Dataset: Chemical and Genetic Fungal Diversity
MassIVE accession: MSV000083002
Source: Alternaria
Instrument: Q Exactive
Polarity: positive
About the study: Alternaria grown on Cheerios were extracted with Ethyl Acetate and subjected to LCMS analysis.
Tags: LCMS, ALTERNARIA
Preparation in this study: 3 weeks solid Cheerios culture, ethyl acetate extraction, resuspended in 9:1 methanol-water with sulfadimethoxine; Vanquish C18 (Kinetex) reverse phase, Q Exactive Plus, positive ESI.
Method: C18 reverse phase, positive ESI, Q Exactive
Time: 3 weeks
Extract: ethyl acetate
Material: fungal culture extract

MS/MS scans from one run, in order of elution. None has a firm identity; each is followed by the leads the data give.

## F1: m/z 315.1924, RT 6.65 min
[81.0696 = 1 (C6H9+); 95.0852 = 1 (C7H11+); 102.0912 = 1; 149.0595 = 1 (C9H9O2+); 173.1322 = 1 (C13H17+); 273.0763 = 1; 315.1922 = 100 (C18H28NaO3+ precursor)]
Annotation?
Tentative composition C18H28NaO3+. This scan alone may not settle the call.

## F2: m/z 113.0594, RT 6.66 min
[68.0495 = 3; 69.0335 = 63 (C4H5O+); 69.0699 = 3 (C5H9+); 70.0286 = 3; 79.0541 = 5; 96.0806 = 6; 113.0595 = 100 (C6H9O2+ precursor)]
Annotation?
[M+H-H2O]+ of C6H10O3; best candidate, uncertain: (Hydroxyethyl)methacrylate, C=C(C)C(=O)OCCO.
Possible structures for C6H10O3 [M+H-H2O]+ (probability): (Hydroxyethyl)methacrylate, C=C(C)C(=O)OCCO (0.67); not listed (0.33)

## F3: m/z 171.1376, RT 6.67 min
[69.0699 = 7 (C5H9+); 71.0855 = 21 (C5H11+); 72.0443 = 21; 81.0698 = 8 (C6H9+); 83.0854 = 7 (C6H11+); 84.0443 = 4; 89.0708 = 37; 95.0853 = 5 (C7H11+); 97.0646 = 5 (C6H9O+); 99.0803 = 24 (C6H11O+); 100.1119 = 4; 107.0853 = 5 (C8H11+); 109.1010 = 7 (C8H13+); 111.0803 = 6 (C7H11O+); 130.0498 = 6; 153.0909 = 4; 153.1270 = 4 (C10H17O+); 171.1376 = 100 (C10H19O2+ precursor)]
Which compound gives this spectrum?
C10H19O2+; most likely C10H18O2 as [M+H]+. No structure assigned.
Possible structures for C10H18O2 [M+H]+ (probability): 3-methylnonane-2,4-dione, CCCCCC(=O)C(C)C(C)=O (0.12); not listed (0.88)
